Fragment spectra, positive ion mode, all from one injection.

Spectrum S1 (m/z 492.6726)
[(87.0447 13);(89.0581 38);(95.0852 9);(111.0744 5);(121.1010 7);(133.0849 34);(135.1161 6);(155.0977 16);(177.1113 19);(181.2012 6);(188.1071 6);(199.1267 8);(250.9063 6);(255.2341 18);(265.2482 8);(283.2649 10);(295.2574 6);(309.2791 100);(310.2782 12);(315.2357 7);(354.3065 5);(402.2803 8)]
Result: Small ions: 135.1161 C10H15+, 121.1010 C9H13+, 95.0852 C7H11+, 87.0447 C4H7O2+. Observed at 7.5 min.

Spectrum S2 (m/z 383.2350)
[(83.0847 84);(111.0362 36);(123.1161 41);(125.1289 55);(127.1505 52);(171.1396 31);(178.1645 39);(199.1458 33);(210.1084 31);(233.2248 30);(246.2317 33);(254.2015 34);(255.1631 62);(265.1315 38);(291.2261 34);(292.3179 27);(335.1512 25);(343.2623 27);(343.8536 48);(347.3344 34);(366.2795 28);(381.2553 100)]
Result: Small ions: 123.1161 C9H15+, 83.0847 C6H11+. Observed at 7.1 min.

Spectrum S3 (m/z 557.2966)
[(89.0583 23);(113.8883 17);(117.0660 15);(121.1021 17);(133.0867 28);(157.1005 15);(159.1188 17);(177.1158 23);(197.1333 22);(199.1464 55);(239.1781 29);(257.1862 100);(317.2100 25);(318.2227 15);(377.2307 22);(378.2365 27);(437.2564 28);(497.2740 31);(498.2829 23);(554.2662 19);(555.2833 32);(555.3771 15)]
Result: Mass differences fit C2H4O2 to 497.2740, C6H12O6 to 377.2307. Small ions: 157.1005 C12H13+, 89.0583 C4H9O2+. Observed at 5.5 min.

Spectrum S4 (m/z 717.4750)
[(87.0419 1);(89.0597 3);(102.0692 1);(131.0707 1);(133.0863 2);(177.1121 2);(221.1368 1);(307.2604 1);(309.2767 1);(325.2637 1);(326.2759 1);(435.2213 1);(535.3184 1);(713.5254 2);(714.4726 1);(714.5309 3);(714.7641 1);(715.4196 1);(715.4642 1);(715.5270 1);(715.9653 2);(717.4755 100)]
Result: Ion formula probably C38H69O12+. A better scan would help confirm this. Observed at 6.8 min.

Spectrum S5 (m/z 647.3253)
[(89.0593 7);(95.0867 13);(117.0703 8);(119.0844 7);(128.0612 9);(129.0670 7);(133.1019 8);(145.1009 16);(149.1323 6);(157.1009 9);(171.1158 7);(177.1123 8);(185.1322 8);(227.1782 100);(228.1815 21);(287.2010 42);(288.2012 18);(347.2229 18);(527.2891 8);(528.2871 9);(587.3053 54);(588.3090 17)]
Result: Ion formula probably C31H51O14+. Another ion of the same compound would help confirm this. Estimated probability 0.72. Observed at 5.8 min.
Fragment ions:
89.0593 C4H9O2+
117.0703 C9H9+
119.0844 C9H11+
145.1009 C11H13+
149.1323 C11H17+
157.1009 C12H13+
171.1158 C13H15+
185.1322 C14H17+
227.1782 C17H23+
287.2010 C19H27O2+
587.3053 C29H47O12+ (C2H4O2 lost)

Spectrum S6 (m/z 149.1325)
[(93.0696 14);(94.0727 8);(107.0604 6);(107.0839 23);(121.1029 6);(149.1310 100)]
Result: The ion is C11H17+. A better scan would help confirm this. Observed at 5.3 min.

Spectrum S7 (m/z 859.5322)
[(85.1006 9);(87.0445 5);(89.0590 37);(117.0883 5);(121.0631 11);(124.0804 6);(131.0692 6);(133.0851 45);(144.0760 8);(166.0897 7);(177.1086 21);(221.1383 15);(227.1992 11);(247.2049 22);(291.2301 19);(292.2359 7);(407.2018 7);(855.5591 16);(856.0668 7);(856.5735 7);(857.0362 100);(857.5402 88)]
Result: Ion formula probably C43H80NaO15+. Another ion of the same compound would help confirm this. Observed at 6.2 min.

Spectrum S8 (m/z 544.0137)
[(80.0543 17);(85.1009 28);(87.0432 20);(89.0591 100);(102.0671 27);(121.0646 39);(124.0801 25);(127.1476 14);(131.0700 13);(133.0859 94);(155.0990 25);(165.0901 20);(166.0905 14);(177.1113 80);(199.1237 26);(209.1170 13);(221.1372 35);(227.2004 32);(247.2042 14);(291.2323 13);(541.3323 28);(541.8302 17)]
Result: Small ions: 131.0700 C6H11O3+, 127.1476 C9H19+, 121.0646 C8H9O+, 89.0591 C4H9O2+, 87.0432 C4H7O2+, 85.1009 C6H13+. Observed at 6.3 min.

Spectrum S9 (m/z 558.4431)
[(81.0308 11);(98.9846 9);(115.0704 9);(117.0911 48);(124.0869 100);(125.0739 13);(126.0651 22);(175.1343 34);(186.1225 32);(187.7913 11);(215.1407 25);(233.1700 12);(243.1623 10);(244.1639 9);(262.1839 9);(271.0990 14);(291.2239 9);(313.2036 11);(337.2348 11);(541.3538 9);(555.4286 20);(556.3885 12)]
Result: Small ions: 126.0651 C5H8N3O+, 117.0911 C6H13O2+. Observed at 8.9 min.

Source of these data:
Species: Homo sapiens
Mass spectrometer: maXis
Preparation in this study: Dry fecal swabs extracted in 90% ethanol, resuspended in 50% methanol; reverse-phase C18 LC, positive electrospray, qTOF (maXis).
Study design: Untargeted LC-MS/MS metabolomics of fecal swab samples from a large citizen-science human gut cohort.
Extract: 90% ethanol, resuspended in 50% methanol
Material: feces
Clinical group: healthy
Dataset: AmericanGut3K dataset
Repository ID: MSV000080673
